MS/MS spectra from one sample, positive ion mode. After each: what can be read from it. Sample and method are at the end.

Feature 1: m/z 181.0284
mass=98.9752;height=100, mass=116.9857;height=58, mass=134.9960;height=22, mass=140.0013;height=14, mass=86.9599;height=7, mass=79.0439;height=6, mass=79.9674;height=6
Likely calcium adduct ion: CaC6H9N2O2+. RT 0.2 min.

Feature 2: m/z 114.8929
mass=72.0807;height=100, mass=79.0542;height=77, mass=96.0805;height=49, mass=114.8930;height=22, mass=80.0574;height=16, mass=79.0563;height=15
No confident match or formula. RT 0.0 min.

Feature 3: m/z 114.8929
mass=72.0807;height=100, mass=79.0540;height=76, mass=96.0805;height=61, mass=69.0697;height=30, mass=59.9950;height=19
Unknown. RT 0.2 min.

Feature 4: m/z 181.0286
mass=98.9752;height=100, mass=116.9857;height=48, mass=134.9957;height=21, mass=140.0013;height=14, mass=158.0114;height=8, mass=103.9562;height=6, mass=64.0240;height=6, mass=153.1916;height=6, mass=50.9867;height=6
Likely calcium adduct ion: CaC6H9N2O2+. RT 0.1 min.

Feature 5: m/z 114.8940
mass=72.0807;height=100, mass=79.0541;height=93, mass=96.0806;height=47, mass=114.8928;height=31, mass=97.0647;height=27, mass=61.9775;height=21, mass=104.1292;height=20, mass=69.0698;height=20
Not annotated. RT 0.2 min.

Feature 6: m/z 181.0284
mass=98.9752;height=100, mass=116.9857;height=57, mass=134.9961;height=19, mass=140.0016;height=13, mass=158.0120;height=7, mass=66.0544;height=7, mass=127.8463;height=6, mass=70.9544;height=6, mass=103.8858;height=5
Likely calcium adduct ion: CaC6H9N2O2+. RT 0.3 min.

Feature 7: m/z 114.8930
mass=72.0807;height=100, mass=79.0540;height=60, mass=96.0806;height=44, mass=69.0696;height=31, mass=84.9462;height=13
No annotation. RT 0.1 min.

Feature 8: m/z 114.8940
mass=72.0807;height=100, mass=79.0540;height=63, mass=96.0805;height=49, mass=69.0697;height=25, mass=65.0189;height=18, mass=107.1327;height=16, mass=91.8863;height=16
No annotation. RT 0.1 min.

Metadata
Instrument: Thermo Fusion
Run type: standard
Method: positive ion mode
Material: metabolite standards
Project: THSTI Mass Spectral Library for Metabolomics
